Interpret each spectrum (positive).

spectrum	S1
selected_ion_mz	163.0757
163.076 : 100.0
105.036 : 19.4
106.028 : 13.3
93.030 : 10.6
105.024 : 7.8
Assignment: Ion formula C10H11O2+; adduct and structure open. A better scan would help confirm this. Observed at 4.8 min.

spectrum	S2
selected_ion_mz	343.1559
163.075 : 100.0 (C10H11O2+)
105.036 : 17.0
164.078 : 15.5
165.081 : 8.3
341.253 : 4.5
282.287 : 3.3
202.192 : 3.1
233.072 : 3.1
240.230 : 3.1
239.058 : 3.0
325.970 : 2.8
163.015 : 2.6
326.023 : 2.5
164.039 : 2.4
301.148 : 2.1
331.223 : 2.1
341.156 : 2.1
343.155 : 2.1 (C20H23O5+ precursor)
Assignment: Tentatively Di(propylene glycol) dibenzoate, CC(COCC(C)OC(=O)c1ccccc1)OC(=O)c1ccccc1 (C20H22O5, [M+H]+). A better scan would help confirm this. Observed at 4.8 min.
Candidates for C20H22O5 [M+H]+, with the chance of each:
  Di(propylene glycol) dibenzoate, CC(COCC(C)OC(=O)c1ccccc1)OC(=O)c1ccccc1 (0.51)
  2-(2-benzoyloxypropoxy)propyl benzoate, CC(COC(=O)c1ccccc1)OCC(C)OC(=O)c1ccccc1 (0.06)
  3-(3-benzoyloxypropoxy)propyl benzoate, O=C(OCCCOCCCOC(=O)c1ccccc1)c1ccccc1 (0.06)
  something else (0.37)

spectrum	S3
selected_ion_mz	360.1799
163.077 : 100.0 (C10H11O2+)
164.080 : 23.1
163.049 : 18.1
343.144 : 4.8
299.160 : 4.2
213.107 : 3.7
318.195 : 3.7
105.039 : 3.7
149.067 : 3.5
299.234 : 3.4
358.292 : 3.0
163.012 : 2.6
261.102 : 2.6
344.105 : 2.3
344.159 : 2.3
165.083 : 2.2
163.160 : 2.1
308.760 : 1.9
Assignment: Likely Di(propylene glycol) dibenzoate, CC(COCC(C)OC(=O)c1ccccc1)OC(=O)c1ccccc1 or a close isomer (C20H22O5, [M+NH4]+). Likely class: Benzene and substituted derivatives. A better scan would help confirm this. Observed at 5.0 min.
Candidates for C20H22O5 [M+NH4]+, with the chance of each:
  Di(propylene glycol) dibenzoate, CC(COCC(C)OC(=O)c1ccccc1)OC(=O)c1ccccc1 (0.46)
  2-(2-benzoyloxypropoxy)propyl benzoate, CC(COC(=O)c1ccccc1)OCC(C)OC(=O)c1ccccc1 (0.19)
  2-(1-benzoyloxypropan-2-yloxy)propyl benzoate, CC(COC(=O)c1ccccc1)OC(C)COC(=O)c1ccccc1 (0.09)
  3-(3-benzoyloxypropoxy)propyl benzoate, O=C(OCCCOCCCOC(=O)c1ccccc1)c1ccccc1 (0.08)
  something else (0.18)

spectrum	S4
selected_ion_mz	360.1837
163.075 : 100.0 (C10H11O2+)
164.081 : 18.9
343.148 : 12.2
105.011 : 11.0
105.034 : 7.3 (C7H5O+)
324.945 : 6.8
334.283 : 5.6
217.164 : 5.5
297.146 : 5.3 (C19H21O3+)
344.142 : 5.3
313.058 : 5.1
153.051 : 5.0
185.135 : 5.0
250.093 : 5.0
335.118 : 5.0
185.022 : 4.0
99.973 : 3.9
221.154 : 3.2
Assignment: Likely Di(propylene glycol) dibenzoate, CC(COCC(C)OC(=O)c1ccccc1)OC(=O)c1ccccc1 or a close isomer (C20H22O5, [M+NH4]+). Likely class: Benzene and substituted derivatives. A better scan would help confirm this. Observed at 5.1 min.
Candidates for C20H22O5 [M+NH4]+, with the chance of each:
  Di(propylene glycol) dibenzoate, CC(COCC(C)OC(=O)c1ccccc1)OC(=O)c1ccccc1 (0.42)
  2-(2-benzoyloxypropoxy)propyl benzoate, CC(COC(=O)c1ccccc1)OCC(C)OC(=O)c1ccccc1 (0.17)
  2-(1-benzoyloxypropan-2-yloxy)propyl benzoate, CC(COC(=O)c1ccccc1)OC(C)COC(=O)c1ccccc1 (0.09)
  3-(3-benzoyloxypropoxy)propyl benzoate, O=C(OCCCOCCCOC(=O)c1ccccc1)c1ccccc1 (0.07)
  something else (0.25)

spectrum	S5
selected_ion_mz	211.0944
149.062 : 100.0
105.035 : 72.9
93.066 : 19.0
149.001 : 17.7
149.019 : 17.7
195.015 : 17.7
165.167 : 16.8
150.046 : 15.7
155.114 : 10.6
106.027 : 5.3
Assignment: Tentative composition C11H15O4+. Some main peaks are unassigned, so the spectrum may be mixed. Observed at 5.3 min.

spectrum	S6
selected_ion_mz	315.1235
149.059 : 100.0 (C9H9O2+ from *CCOC(=O)c1ccccc1)
105.037 : 13.3
149.017 : 10.6
150.059 : 5.5
313.182 : 4.0
148.920 : 3.7
191.143 : 3.0
183.144 : 2.9
185.035 : 2.9
252.166 : 2.6
263.210 : 2.5
199.769 : 2.2
152.173 : 2.0
223.279 : 1.8
185.141 : 1.5
Assignment: Likely Diethylene glycol dibenzoate, O=C(OCCOCCOC(=O)c1ccccc1)c1ccccc1 (C18H18O5, [M+H]+). A better scan would help confirm this. Observed at 5.3 min.
Candidates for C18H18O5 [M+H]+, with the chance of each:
  Diethylene glycol dibenzoate, O=C(OCCOCCOC(=O)c1ccccc1)c1ccccc1 (0.84)
  something else (0.16)

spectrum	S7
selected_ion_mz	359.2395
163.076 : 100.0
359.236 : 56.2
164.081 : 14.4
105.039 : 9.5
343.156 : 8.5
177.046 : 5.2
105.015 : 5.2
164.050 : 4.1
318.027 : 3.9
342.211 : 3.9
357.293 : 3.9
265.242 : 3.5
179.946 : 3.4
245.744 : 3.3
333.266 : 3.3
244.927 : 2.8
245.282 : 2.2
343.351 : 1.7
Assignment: Formula candidates: C20H31N4O2+ 0.22. Observed at 5.4 min.

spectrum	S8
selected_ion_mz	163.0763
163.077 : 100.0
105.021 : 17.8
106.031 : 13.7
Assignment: Ion formula C10H11O2+; adduct and structure open. A better scan would help confirm this. Observed at 5.4 min.

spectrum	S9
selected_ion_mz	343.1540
163.074 : 100.0 (C10H11O2+)
105.036 : 15.4
164.076 : 14.9
271.120 : 3.6
341.281 : 3.6
163.021 : 3.5
324.202 : 3.2
251.029 : 3.1
225.114 : 2.5
325.198 : 2.2
341.123 : 2.1
106.038 : 1.9
165.043 : 1.7
325.017 : 1.6
163.192 : 1.2
163.138 : 1.2
Assignment: Tentatively Di(propylene glycol) dibenzoate, CC(COCC(C)OC(=O)c1ccccc1)OC(=O)c1ccccc1 or a related isomer (C20H22O5, [M+H]+). A better scan would help confirm this. Observed at 5.4 min.
Candidates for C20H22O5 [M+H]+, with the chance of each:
  Di(propylene glycol) dibenzoate, CC(COCC(C)OC(=O)c1ccccc1)OC(=O)c1ccccc1 (0.39)
  2-(2-benzoyloxypropoxy)propyl benzoate, CC(COC(=O)c1ccccc1)OCC(C)OC(=O)c1ccccc1 (0.03)
  something else (0.58)

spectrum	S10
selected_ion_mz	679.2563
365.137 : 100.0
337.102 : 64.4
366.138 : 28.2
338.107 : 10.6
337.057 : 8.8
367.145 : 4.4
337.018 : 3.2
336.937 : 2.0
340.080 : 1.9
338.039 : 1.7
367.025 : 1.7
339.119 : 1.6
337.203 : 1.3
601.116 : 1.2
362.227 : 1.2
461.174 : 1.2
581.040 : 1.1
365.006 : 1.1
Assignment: Formula candidates: C40H39O10+ 0.08. Observed at 5.4 min.

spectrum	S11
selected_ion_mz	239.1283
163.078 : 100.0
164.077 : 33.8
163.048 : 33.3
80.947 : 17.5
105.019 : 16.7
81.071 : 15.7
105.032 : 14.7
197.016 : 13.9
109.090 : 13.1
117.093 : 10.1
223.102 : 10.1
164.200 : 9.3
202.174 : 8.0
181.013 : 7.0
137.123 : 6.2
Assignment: Ion formula C13H19O4+; adduct and structure open. A better scan would help confirm this. Some main peaks are unassigned, so the spectrum may be mixed. Observed at 5.5 min.

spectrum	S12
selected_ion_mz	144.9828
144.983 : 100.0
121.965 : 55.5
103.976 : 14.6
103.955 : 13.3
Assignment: Tentative composition C5H2N2NaS+. Observed at 5.7 min.

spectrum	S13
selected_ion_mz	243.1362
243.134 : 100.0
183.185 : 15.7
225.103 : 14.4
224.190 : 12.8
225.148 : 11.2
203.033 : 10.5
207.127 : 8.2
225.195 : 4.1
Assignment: Tentative composition C14H20NaO2+. This ion alone may not settle the call. Observed at 5.7 min.

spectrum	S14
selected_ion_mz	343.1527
163.075 : 100.0 (C10H11O2+ from *CC(C)OC(=O)c1ccccc1)
164.078 : 51.1
105.036 : 28.0
327.075 : 7.3
104.983 : 6.7 (C2HO5+)
341.201 : 5.8
105.999 : 5.7
105.064 : 5.3
229.014 : 5.3
341.260 : 5.1
265.194 : 4.9
285.069 : 4.5
292.178 : 3.7
301.137 : 3.3
164.041 : 3.1
163.890 : 2.3
341.144 : 2.3
163.936 : 1.9
Assignment: Likely Di(propylene glycol) dibenzoate, CC(COCC(C)OC(=O)c1ccccc1)OC(=O)c1ccccc1 (C20H22O5, [M+H]+). A better scan would help confirm this. Observed at 5.9 min.
Candidates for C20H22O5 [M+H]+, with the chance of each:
  Di(propylene glycol) dibenzoate, CC(COCC(C)OC(=O)c1ccccc1)OC(=O)c1ccccc1 (0.74)
  2-(2-benzoyloxypropoxy)propyl benzoate, CC(COC(=O)c1ccccc1)OCC(C)OC(=O)c1ccccc1 (0.05)
  something else (0.21)

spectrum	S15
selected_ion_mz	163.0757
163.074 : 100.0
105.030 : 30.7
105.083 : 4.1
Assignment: Ion formula C10H11O2+; adduct and structure open. A better scan would help confirm this. Observed at 5.9 min.

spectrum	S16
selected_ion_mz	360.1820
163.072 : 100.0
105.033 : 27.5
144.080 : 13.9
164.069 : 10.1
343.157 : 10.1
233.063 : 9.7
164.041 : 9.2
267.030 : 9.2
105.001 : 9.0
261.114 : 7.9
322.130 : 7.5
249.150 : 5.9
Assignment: Tentative composition C20H26NO5+. A better scan would help confirm this. Some main peaks are unassigned, so the spectrum may be mixed. Observed at 6.1 min.

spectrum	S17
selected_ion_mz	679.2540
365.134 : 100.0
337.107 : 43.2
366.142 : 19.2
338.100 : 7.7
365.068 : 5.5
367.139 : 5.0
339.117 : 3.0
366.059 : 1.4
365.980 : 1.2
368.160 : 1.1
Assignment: Formula candidates: C33H43O15+ 0.23. Observed at 6.1 min.

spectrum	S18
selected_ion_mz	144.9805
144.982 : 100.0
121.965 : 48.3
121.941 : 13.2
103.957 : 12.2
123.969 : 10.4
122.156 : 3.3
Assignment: Tentative composition C2H7ClO3P+. A better scan would help confirm this. Observed at 6.1 min.

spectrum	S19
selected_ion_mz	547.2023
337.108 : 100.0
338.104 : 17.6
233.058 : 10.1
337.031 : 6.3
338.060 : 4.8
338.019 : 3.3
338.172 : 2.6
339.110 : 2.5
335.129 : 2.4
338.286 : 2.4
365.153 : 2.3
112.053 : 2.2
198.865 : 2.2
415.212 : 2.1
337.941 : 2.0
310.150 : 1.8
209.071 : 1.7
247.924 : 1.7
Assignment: Formula candidates: C28H32N2NaO8+ 0.13. Observed at 6.2 min.

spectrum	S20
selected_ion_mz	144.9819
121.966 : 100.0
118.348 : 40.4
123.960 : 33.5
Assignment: Likely inorganic or metal-containing ion. Observed at 6.3 min.

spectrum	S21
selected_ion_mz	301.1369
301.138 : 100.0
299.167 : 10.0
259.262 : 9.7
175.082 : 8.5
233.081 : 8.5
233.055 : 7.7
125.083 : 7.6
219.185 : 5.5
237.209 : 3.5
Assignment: Tentative composition C16H22NaO4+. A better scan would help confirm this. Observed at 6.3 min.

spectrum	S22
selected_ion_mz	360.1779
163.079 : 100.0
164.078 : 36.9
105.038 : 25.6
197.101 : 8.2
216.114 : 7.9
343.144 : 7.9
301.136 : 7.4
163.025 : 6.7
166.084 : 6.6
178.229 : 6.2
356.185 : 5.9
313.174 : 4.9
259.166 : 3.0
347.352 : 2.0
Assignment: Ion formula C20H26NO5+; adduct and structure open. A better scan would help confirm this. Some main peaks are unassigned, so the spectrum may be mixed. Observed at 6.3 min.

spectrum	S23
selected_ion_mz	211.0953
149.061 : 100.0 (C9H9O2+ from *CCOC(=O)c1ccccc1)
105.036 : 29.0
150.069 : 12.0
166.118 : 8.8
105.009 : 8.7
99.112 : 2.7
Assignment: Likely 2-(2-Hydroxyethoxy)ethyl benzoate, O=C(OCCOCCO)c1ccccc1 (C11H14O4, [M+H]+). Likely class: Benzene and substituted derivatives. A better scan would help confirm this. Observed at 6.4 min.
Candidates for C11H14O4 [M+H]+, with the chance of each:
  2-(2-Hydroxyethoxy)ethyl benzoate, O=C(OCCOCCO)c1ccccc1 (0.77)
  something else (0.23)

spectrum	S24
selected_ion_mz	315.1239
149.060 : 100.0 (C9H9O2+ from *CCOC(=O)c1ccccc1)
105.035 : 16.5 (C7H5O+ benzoyl)
150.066 : 14.1
313.208 : 6.9
83.087 : 6.2
148.996 : 5.1
190.107 : 5.1
295.215 : 5.0
299.213 : 5.0
148.860 : 4.3
288.237 : 4.1
184.991 : 3.7
313.144 : 3.5
Assignment: Likely Diethylene glycol dibenzoate, O=C(OCCOCCOC(=O)c1ccccc1)c1ccccc1 (C18H18O5, [M+H]+). Observed at 6.4 min.
Candidates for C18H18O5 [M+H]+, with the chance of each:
  Diethylene glycol dibenzoate, O=C(OCCOCCOC(=O)c1ccccc1)c1ccccc1 (0.86)
  something else (0.14)

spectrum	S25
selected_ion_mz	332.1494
149.061 : 100.0 (C9H9O2+)
315.120 : 14.2 (C18H19O5+)
133.060 : 7.1
150.066 : 6.7
330.343 : 5.5
307.166 : 5.3
214.792 : 5.1
215.023 : 5.0
233.082 : 4.2 (C13H13O4+)
315.151 : 4.2
148.999 : 4.0
310.107 : 4.0
285.044 : 3.9
313.299 : 3.8
Assignment: C18H22NO5+; most likely C18H18O5 as [M+NH4]+. No structure assigned. Observed at 6.5 min.
Candidates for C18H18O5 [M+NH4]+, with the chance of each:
  Diethylene glycol dibenzoate, O=C(OCCOCCOC(=O)c1ccccc1)c1ccccc1 (0.38)
  something else (0.62)

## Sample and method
Acquired on: maXis
Run type: blank
Method: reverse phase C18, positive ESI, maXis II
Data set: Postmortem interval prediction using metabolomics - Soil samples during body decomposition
